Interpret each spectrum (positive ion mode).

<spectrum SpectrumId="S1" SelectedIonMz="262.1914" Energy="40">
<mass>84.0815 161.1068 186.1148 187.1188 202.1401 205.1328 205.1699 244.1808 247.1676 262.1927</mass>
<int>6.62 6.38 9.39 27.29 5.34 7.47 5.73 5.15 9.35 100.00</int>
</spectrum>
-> Small ions: 84.0815 C5H10N+. Formula: undetermined. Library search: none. The spectrum may be mixed. Retention 17.4 min.

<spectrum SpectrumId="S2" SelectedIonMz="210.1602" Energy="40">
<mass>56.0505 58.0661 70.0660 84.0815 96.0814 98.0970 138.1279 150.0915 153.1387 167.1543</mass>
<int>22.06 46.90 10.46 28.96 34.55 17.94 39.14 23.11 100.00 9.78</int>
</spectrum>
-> Small ions: 138.1279 C9H16N+, 98.0970 C6H12N+, 96.0814 C6H10N+, 84.0815 C5H10N+, 70.0660 C4H8N+, 58.0661 C3H8N+. Formula: undetermined. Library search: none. The spectrum may be mixed. Retention 1.6 min.

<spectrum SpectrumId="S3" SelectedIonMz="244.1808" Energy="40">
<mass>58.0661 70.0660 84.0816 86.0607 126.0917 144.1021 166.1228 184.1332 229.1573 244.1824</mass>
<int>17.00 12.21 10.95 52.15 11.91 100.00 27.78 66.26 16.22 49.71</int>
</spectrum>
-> Ion formula C15H22N3+; adduct and structure open. This ion alone may not settle the call. Much of the strong signal is not assigned to this ion. The spectrum may be mixed. Retention 0.3 min.

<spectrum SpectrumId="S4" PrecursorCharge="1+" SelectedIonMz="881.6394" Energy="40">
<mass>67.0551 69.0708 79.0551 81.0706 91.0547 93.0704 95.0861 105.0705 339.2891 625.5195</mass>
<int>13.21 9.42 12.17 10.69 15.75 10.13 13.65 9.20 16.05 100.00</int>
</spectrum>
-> Small ions: 105.0705 C8H9+, 95.0861 C7H11+, 93.0704 C7H9+, 91.0547 C7H7+, 81.0706 C6H9+, 79.0551 C6H7+, 69.0708 C5H9+, 67.0551 C5H7+. Formula: undetermined. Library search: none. Retention 6.9 min.

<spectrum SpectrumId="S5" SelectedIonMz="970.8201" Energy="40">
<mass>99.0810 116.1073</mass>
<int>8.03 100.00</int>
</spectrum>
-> Best ion formula, uncertain: C57H113NO8P+. The spectrum may be mixed. Retention 15.7 min.
Fragment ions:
- m/z 99.0810 C6H11O+
- m/z 116.1073 C6H14NO+

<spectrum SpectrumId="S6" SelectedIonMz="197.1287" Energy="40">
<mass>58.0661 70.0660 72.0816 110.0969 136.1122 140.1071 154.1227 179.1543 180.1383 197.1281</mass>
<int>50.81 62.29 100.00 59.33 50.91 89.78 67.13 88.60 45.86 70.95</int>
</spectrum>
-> Best ion formula, uncertain: C10H17N2O2+. The spectrum may be mixed. Retention 20.0 min.
Fragment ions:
- m/z 58.0661 C3H8N+
- m/z 70.0660 C4H8N+
- m/z 72.0816 C4H10N+
- m/z 110.0969 C7H12N+ loss of C3H5NO2
- m/z 136.1122 C9H14N+ loss of CH3NO2
- m/z 140.1071 C8H14NO+ loss of C2H3NO
- m/z 154.1227 C9H16NO+ loss of HNCO
- m/z 197.1281 precursor

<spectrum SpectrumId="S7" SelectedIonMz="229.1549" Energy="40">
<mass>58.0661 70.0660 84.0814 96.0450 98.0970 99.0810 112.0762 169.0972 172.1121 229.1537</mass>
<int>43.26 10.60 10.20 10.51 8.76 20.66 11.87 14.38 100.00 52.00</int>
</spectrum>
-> Best ion formula, uncertain: C11H21N2O3+. This ion alone may not settle the call. The spectrum may be mixed. Retention 1.1 min.
Fragment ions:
- m/z 58.0661 C3H8N+
- m/z 70.0660 C4H8N+
- m/z 84.0814 C5H10N+
- m/z 96.0450 C5H6NO+
- m/z 98.0970 C6H12N+
- m/z 99.0810 C6H11O+
- m/z 112.0762 C6H10NO+
- m/z 169.0972 C8H13N2O2+ loss of C3H8O
- m/z 229.1537 precursor

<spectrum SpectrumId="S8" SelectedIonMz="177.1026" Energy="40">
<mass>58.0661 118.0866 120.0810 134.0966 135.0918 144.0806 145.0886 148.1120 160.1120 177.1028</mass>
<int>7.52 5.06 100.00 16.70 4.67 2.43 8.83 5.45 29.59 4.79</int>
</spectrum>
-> Small ions: 58.0661 C3H8N+. Formula: undetermined. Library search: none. The spectrum may be mixed. Retention 9.7 min.

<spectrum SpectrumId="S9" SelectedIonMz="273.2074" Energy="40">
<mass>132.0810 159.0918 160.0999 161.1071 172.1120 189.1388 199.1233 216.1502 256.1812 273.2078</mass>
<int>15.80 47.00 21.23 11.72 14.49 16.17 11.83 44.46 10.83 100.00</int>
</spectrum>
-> Neutral losses: NH3 to 256.1812. Small ions: 132.0810 C9H10N+. Formula: undetermined. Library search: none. Retention 13.3 min.

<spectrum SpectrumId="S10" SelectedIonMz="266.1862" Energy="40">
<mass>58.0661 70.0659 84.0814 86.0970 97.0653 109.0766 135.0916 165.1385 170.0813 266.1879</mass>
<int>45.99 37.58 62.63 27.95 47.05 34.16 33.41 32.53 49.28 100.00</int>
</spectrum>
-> Small ions: 109.0766 C6H9N2+, 97.0653 C6H9O+, 86.0970 C5H12N+, 84.0814 C5H10N+, 70.0659 C4H8N+, 58.0661 C3H8N+. Formula: undetermined. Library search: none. The spectrum may be mixed. Retention 0.9 min.

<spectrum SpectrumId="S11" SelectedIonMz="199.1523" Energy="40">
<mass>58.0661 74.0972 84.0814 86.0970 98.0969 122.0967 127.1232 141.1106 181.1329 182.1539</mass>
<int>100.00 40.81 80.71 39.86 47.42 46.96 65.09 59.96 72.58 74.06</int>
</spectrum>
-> Ion formula C11H20NO2+; adduct and structure open. What was isolated is the M+1 isotope of that ion. The spectrum may be mixed. Retention 3.5 min.

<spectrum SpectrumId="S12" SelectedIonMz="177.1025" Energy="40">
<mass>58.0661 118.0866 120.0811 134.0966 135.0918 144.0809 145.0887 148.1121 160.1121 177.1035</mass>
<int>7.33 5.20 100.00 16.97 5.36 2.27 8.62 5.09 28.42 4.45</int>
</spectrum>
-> Small ions: 58.0661 C3H8N+. Formula: undetermined. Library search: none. The spectrum may be mixed. Retention 10.1 min.

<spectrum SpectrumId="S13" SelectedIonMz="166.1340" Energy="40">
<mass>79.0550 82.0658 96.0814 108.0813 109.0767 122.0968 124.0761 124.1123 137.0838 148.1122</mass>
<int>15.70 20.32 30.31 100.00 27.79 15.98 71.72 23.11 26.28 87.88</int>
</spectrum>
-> C9H16N3+; most likely C9H15N3 as [M+H]+. No structure assigned. The spectrum may be mixed. Retention 16.9 min.
Fragment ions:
- m/z 79.0550 C6H7+ loss of C3H9N3
- m/z 82.0658 C5H8N+ loss of C4H8N2
- m/z 96.0814 C6H10N+ loss of C3H6N2
- m/z 108.0813 C7H10N+ loss of C2H6N2
- m/z 109.0767 C6H9N2+ loss of C3H7N
- m/z 124.1123 C8H14N+ loss of CH2N2

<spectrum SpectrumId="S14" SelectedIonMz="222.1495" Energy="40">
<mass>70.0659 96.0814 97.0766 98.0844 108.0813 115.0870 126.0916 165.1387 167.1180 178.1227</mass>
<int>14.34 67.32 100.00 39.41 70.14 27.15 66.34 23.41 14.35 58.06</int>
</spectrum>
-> Best ion formula, uncertain: C13H20NO2+. This spectrum alone may not be enough to confirm it. The spectrum may be mixed. Retention 0.7 min.
Fragment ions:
- m/z 70.0659 C4H8N+
- m/z 96.0814 C6H10N+
- m/z 108.0813 C7H10N+
- m/z 126.0916 C7H12NO+ loss of C6H8O
- m/z 178.1227 C11H16NO+ loss of C2H4O

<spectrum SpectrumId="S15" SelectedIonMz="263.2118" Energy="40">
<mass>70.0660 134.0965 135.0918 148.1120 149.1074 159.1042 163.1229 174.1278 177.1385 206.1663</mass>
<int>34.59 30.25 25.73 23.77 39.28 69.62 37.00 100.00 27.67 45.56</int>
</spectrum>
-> Small ions: 70.0660 C4H8N+. Formula: undetermined. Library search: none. The spectrum may be mixed. Retention 17.4 min.

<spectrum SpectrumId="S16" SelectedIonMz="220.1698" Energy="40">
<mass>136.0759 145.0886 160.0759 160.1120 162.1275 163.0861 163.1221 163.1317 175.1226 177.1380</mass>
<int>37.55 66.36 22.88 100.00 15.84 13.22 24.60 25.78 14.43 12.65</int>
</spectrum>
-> Formula: undetermined. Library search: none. The spectrum may be mixed. Retention 11.2 min.

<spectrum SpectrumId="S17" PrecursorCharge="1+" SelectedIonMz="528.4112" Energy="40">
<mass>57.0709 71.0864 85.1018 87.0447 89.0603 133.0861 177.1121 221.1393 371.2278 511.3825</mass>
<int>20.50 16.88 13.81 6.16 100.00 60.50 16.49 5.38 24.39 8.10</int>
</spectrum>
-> Tentatively CCCCCCCCCCOCCOCCOCCOCCOCCOCCOCCOCCO or a related isomer (C26H54O9, [M+NH4]+). Likely class: Organooxygen compounds. Retention 15.6 min.
Structure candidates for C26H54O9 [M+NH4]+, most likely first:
- CCCCCCCCCCOCCOCCOCCOCCOCCOCCOCCOCCO 0.41
- something else 0.59
Fragment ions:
- m/z 57.0709 C4H9+
- m/z 71.0864 C5H11+
- m/z 85.1018 C6H13+
- m/z 87.0447 C4H7O2+
- m/z 89.0603 C4H9O2+
- m/z 133.0861 C6H13O3+
- m/z 221.1393 C10H21O5+

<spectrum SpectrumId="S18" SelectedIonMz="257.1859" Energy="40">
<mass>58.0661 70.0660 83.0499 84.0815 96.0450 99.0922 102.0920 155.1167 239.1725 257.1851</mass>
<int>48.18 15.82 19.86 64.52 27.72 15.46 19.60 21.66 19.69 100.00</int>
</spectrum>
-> Ranked ion formulas (unconfirmed): C13H25N2O3+ (score 0.88, explains 69%). If right, neutral C13H24N2O3, [M+H]+. Assuming C13H25N2O3+: assigned ions: 102.0920 C5H12NO+, 99.0922 C5H11N2+, 96.0450 C5H6NO+, 84.0815 C5H10N+, 83.0499 C5H7O+, 70.0660 C4H8N+, 58.0661 C3H8N+. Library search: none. Retention 5.9 min.

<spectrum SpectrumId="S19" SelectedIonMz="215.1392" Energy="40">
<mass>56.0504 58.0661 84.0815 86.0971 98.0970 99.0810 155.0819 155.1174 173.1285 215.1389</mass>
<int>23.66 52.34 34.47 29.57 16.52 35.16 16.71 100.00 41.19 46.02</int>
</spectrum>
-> C10H19N2O3+; most likely C10H18N2O3 as [M+H]+. No structure assigned. The spectrum may be mixed. Retention 7.4 min.
Fragment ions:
- m/z 56.0504 C3H6N+
- m/z 58.0661 C3H8N+
- m/z 84.0815 C5H10N+
- m/z 86.0971 C5H12N+
- m/z 98.0970 C6H12N+
- m/z 99.0810 C6H11O+
- m/z 155.0819 C7H11N2O2+ loss of C3H8O
- m/z 173.1285 C8H17N2O2+ loss of C2H2O
- m/z 215.1389 precursor

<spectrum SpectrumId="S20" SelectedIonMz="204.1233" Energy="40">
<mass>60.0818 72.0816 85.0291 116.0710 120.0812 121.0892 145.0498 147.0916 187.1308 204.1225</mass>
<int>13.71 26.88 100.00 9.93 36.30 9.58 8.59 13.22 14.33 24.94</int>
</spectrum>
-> Tentatively Acetylcarnitine, CC(=O)OC(CC(=O)O)C[N+](C)(C)C (C9H18NO4, [M]+). The spectrum may be mixed. Retention 0.6 min.
Structure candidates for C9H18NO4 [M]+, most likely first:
- Acetylcarnitine, CC(=O)OC(CC(=O)O)C[N+](C)(C)C 0.56
- something else 0.44
Fragment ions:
- m/z 60.0818 C3H10N+
- m/z 72.0816 C4H10N+
- m/z 85.0291 C4H5O2+
- m/z 116.0710 C5H10NO2+ loss of C4H8O2
- m/z 145.0498 C6H9O4+ loss of C3H9N
- m/z 204.1225 precursor

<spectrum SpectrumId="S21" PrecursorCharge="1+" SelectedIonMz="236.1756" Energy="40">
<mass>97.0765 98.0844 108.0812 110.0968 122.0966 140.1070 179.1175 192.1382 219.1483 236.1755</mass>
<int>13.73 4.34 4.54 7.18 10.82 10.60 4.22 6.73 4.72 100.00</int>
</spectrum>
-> Small ions: 110.0968 C7H12N+, 108.0812 C7H10N+, 97.0765 C5H9N2+. Formula: undetermined. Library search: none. Retention 8.0 min.

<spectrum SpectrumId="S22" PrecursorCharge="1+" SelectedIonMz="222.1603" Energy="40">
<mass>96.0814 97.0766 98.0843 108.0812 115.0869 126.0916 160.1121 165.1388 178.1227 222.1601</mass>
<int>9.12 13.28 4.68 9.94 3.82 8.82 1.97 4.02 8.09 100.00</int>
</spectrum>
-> Best ion formula, uncertain: C12H20N3O+. Retention 11.4 min.
Fragment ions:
- m/z 96.0814 C6H10N+
- m/z 97.0766 C5H9N2+
- m/z 108.0812 C7H10N+
- m/z 115.0869 C5H11N2O+
- m/z 126.0916 C7H12NO+ loss of C5H8N2
- m/z 160.1121 C11H14N+ loss of CH6N2O
- m/z 165.1388 C10H17N2+ loss of C2H3NO
- m/z 178.1227 C11H16NO+ loss of CH4N2
- m/z 222.1601 precursor

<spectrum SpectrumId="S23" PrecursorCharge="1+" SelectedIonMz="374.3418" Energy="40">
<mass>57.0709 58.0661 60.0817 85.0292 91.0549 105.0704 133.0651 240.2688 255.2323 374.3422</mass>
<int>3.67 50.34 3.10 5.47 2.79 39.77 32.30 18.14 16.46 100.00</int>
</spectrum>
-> C25H44NO+; most likely C25H44NO as [M]+. No structure assigned. Retention 0.9 min.
Structure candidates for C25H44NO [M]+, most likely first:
- CCCCCCCCCCCCCC[N+](C)(C)Cc1ccc(C(C)=O)cc1 (in silico) 0.17
- something else 0.83
Fragment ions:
- m/z 57.0709 C4H9+
- m/z 58.0661 C3H8N+
- m/z 60.0817 C3H10N+
- m/z 91.0549 C7H7+
- m/z 105.0704 C8H9+
- m/z 133.0651 C9H9O+
- m/z 374.3422 precursor

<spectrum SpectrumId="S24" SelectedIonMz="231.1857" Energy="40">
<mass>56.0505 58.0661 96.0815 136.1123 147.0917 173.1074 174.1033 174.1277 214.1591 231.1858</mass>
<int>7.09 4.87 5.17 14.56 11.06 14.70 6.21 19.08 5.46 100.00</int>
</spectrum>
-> Small ions: 136.1123 C9H14N+, 96.0815 C6H10N+. Formula: undetermined. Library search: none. The spectrum may be mixed. Retention 13.3 min.

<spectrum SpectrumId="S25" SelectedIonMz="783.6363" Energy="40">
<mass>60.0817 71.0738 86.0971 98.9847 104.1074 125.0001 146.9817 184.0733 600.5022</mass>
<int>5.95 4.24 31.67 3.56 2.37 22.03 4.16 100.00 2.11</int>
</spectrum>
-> Ion formula C45H88N2O6P+; adduct and structure open. Retention 8.2 min.

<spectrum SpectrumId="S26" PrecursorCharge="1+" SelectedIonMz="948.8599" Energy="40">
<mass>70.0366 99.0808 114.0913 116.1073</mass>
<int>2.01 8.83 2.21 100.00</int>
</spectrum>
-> Small ions: 116.1073 C6H14NO+, 99.0808 C6H11O+. Formula: undetermined. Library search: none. Retention 16.2 min.

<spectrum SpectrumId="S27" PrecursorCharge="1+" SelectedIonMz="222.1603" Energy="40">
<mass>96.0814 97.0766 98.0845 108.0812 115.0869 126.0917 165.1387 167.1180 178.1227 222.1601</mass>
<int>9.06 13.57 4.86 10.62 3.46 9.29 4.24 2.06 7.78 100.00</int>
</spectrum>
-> Best ion formula, uncertain: C12H20N3O+. Retention 7.4 min.
Fragment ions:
- m/z 96.0814 C6H10N+
- m/z 97.0766 C5H9N2+
- m/z 108.0812 C7H10N+
- m/z 115.0869 C5H11N2O+
- m/z 126.0917 C7H12NO+ loss of C5H8N2
- m/z 165.1387 C10H17N2+ loss of C2H3NO
- m/z 167.1180 C9H15N2O+ loss of C3H5N
- m/z 178.1227 C11H16NO+ loss of CH4N2
- m/z 222.1601 precursor

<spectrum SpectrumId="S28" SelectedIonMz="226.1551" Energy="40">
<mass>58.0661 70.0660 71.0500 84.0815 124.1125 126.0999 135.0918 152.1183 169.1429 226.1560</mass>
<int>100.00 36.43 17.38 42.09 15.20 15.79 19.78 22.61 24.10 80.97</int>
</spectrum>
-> Best ion formula, uncertain: C11H20N3O2+. This spectrum alone may not be enough to confirm it. The spectrum may be mixed. Retention 0.7 min.
Fragment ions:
- m/z 58.0661 C3H8N+
- m/z 70.0660 C4H8N+
- m/z 71.0500 C4H7O+
- m/z 84.0815 C5H10N+
- m/z 124.1125 C8H14N+
- m/z 152.1183 C8H14N3+ loss of C3H6O2
- m/z 226.1560 precursor

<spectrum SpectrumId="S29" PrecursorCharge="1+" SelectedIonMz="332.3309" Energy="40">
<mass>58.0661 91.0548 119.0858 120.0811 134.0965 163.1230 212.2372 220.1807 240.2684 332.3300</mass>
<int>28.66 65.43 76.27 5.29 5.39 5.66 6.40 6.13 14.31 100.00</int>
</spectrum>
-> Ranked ion formulas (unconfirmed): C23H42N+ (score 0.71, explains 56%). Assuming C23H42N+: main product ions: 119.0858 C9H11+, 91.0548 C7H7+, 58.0661 C3H8N+. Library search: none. Retention 15.9 min.

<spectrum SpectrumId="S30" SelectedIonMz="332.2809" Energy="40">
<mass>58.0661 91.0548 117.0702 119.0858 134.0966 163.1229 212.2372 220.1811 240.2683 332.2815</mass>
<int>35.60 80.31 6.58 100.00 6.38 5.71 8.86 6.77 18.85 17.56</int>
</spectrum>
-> Small ions: 119.0858 C9H11+, 117.0702 C9H9+, 91.0548 C7H7+, 58.0661 C3H8N+. Ranked ion formulas (unconfirmed): C18H38NO4+ (score 0.20, explains 65%). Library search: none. The spectrum may be mixed. Retention 14.9 min.

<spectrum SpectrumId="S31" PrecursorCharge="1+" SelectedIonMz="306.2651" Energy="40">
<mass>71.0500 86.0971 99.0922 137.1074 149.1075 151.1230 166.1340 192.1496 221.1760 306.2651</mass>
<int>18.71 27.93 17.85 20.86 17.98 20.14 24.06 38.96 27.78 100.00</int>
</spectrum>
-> Small ions: 149.1075 C9H13N2+, 137.1074 C8H13N2+, 99.0922 C5H11N2+, 86.0971 C5H12N+, 71.0500 C4H7O+. Formula: undetermined. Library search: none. Retention 13.4 min.

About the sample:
Organism: Mus musculus
MS platform: Thermo Q Exactive Plus Orbitrap
Sample: method: positive ion mode, reversed phase C18; material: heart; genotype: Fgf21 floxed control (wild type); time: 8 weeks post-surgery; treatment: transverse aortic constriction; surgery: TAC
Study: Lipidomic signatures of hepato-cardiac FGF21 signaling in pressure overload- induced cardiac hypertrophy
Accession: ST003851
